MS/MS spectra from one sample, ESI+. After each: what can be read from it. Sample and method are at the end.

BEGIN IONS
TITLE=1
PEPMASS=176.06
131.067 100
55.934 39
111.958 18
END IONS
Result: Reads as inorganic or metal-containing ion. This scan alone may not settle the call. Estimated probability 0.78. Elutes at 259 s.

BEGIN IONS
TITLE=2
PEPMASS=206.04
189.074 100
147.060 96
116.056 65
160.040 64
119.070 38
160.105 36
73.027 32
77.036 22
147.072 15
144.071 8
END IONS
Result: Reads as siloxane background ion. This scan alone may not settle the call. Estimated probability 0.93. Elutes at 260 s.

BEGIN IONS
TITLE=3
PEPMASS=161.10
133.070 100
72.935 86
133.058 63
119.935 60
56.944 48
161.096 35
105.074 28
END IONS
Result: Reads as inorganic or metal-containing ion. This scan alone may not settle the call. Estimated probability 0.78. Elutes at 260 s.

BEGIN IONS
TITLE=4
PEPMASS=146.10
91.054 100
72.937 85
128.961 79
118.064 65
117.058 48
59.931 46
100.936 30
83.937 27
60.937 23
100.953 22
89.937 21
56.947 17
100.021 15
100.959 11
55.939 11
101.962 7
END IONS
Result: Reads as inorganic or metal-containing ion. This scan alone may not settle the call. Estimated probability 0.78. Elutes at 260 s.

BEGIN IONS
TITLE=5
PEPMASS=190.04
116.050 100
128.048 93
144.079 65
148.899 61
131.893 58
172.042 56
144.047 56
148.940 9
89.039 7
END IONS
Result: Reads as inorganic or metal-containing ion. This scan alone may not settle the call. Estimated probability 0.78. Elutes at 260 s.

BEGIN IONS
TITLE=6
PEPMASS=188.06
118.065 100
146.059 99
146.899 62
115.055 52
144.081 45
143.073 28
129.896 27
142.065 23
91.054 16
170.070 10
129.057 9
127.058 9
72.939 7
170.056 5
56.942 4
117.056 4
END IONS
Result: Reads as inorganic or metal-containing ion. This scan alone may not settle the call. Estimated probability 0.78. Elutes at 259 s.

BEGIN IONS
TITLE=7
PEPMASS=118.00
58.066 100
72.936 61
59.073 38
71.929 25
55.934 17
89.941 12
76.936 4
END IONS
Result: Reads as inorganic or metal-containing ion. Estimated probability 0.80. Elutes at 261 s.

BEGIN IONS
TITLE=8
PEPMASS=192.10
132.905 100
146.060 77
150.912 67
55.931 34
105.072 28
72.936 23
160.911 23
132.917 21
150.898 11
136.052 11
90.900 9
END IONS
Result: Reads as inorganic or metal-containing ion. This scan alone may not settle the call. Estimated probability 0.78. Elutes at 260 s.

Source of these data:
Organism: Mus musculus
Instrument: ABI Sciex 5600 TripleTOF
Treatment: none (chow diet)
Material: serum
Genotype: wild type
This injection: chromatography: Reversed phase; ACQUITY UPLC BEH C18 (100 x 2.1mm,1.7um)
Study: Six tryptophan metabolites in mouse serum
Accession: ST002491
